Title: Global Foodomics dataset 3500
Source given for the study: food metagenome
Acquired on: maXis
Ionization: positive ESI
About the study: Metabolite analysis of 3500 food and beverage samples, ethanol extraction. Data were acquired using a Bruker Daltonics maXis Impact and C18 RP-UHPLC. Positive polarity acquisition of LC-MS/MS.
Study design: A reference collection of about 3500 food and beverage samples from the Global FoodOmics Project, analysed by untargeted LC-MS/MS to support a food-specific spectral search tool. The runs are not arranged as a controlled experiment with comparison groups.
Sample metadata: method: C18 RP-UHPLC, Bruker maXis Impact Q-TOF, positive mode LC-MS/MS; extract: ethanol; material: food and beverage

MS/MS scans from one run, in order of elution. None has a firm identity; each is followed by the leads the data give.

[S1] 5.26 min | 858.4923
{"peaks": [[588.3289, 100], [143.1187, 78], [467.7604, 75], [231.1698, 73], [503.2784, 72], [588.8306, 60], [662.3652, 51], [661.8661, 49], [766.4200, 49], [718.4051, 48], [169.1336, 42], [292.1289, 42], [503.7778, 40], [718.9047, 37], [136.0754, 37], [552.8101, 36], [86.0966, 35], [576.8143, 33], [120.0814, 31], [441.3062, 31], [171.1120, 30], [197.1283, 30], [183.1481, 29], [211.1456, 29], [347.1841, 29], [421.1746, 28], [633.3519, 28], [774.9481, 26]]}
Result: By mass alone: 169.1336 C9H17N2O+, 136.0754 C8H10NO+, 120.0814 C8H10N+, 86.0966 C5H12N+. Commonly read as 136.0754 (tyrosine immonium), 120.0814 (phenylalanine immonium), 86.0966 (leucine or isoleucine immonium), though other structures fit.

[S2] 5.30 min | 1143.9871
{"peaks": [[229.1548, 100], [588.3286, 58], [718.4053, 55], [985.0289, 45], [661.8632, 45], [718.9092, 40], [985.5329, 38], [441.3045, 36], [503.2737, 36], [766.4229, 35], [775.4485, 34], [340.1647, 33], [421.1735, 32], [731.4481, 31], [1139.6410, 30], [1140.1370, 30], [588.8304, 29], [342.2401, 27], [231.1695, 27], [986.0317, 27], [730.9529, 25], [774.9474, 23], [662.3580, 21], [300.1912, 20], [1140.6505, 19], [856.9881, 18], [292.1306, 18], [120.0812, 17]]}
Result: By mass alone: 120.0812 C8H10N+. Commonly read as 120.0812 (phenylalanine immonium), though other structures fit.

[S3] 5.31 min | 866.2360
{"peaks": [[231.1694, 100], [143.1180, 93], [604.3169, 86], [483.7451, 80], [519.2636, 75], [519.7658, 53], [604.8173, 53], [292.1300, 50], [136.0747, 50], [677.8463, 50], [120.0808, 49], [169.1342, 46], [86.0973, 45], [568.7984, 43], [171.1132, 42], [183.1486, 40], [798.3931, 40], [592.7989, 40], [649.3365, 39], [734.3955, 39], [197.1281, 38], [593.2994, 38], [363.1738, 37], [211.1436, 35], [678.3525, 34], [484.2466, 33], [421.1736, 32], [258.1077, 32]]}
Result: By mass alone: 171.1132 C8H15N2O2+, 143.1180 C7H15N2O+, 120.0808 C8H10N+. Commonly read as 120.0808 (phenylalanine immonium), though other structures fit.

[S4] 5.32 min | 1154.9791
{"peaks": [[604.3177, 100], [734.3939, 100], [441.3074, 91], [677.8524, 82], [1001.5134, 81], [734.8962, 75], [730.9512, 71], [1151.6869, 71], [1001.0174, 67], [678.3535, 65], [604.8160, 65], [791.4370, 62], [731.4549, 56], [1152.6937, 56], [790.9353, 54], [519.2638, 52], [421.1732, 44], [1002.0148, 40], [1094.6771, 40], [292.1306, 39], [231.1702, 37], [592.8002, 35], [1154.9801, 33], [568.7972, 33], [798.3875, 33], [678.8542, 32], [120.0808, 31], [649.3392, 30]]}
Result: By mass alone: 120.0808 C8H10N+. Commonly read as 120.0808 (phenylalanine immonium), though other structures fit.

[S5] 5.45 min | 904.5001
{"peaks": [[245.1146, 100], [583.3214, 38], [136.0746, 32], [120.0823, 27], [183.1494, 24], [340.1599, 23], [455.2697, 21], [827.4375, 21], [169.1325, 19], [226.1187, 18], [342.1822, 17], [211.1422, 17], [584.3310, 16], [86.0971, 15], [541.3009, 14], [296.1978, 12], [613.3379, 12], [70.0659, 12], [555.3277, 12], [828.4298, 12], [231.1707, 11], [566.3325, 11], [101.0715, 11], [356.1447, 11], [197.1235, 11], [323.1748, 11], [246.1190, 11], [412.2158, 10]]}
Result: By mass alone: 101.0715 C4H9N2O+.

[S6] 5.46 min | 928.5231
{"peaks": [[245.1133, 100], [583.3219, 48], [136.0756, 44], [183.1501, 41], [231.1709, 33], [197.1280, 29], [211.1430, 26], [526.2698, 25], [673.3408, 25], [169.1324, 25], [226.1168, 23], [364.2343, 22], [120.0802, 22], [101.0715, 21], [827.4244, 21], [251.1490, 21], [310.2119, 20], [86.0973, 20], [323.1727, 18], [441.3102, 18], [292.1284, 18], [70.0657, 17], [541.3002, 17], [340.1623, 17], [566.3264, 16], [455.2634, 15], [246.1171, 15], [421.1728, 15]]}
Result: By mass alone: 136.0756 C8H10NO+, 120.0802 C8H10N+, 101.0715 C4H9N2O+, 70.0657 C4H8N+. Commonly read as 136.0756 (tyrosine immonium), 120.0802 (phenylalanine immonium), 70.0657 (proline immonium), though other structures fit.

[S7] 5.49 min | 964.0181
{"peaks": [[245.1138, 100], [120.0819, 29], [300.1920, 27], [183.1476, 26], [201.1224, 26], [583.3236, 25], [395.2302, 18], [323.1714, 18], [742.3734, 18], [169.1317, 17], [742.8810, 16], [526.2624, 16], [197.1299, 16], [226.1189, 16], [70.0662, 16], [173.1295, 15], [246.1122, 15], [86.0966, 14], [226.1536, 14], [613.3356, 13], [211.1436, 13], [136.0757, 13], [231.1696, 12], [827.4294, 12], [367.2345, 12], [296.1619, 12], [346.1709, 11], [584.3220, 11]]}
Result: By mass alone: 136.0757 C8H10NO+, 86.0966 C5H12N+.

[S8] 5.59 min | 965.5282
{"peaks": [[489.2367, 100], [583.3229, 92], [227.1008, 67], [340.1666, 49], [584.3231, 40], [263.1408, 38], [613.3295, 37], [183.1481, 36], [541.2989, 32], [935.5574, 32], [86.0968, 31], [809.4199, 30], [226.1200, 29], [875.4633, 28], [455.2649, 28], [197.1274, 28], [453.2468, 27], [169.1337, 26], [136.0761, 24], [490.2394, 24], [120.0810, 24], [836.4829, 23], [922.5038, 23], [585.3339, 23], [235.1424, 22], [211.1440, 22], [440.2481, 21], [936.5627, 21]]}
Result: By mass alone: 169.1337 C9H17N2O+, 136.0761 C8H10NO+, 120.0810 C8H10N+, 86.0968 C5H12N+. Commonly read as 136.0761 (tyrosine immonium), 120.0810 (phenylalanine immonium), 86.0968 (leucine or isoleucine immonium), though other structures fit.

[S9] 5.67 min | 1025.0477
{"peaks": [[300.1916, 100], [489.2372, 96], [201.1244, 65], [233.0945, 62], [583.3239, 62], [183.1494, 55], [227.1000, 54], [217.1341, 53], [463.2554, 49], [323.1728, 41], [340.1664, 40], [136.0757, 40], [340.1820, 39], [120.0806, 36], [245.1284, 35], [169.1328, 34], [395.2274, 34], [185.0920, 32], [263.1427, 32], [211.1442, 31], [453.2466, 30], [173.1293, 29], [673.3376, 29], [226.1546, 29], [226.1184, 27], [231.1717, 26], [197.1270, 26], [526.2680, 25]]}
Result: By mass alone: 136.0757 C8H10NO+, 120.0806 C8H10N+. Commonly read as 136.0757 (tyrosine immonium), 120.0806 (phenylalanine immonium), though other structures fit.
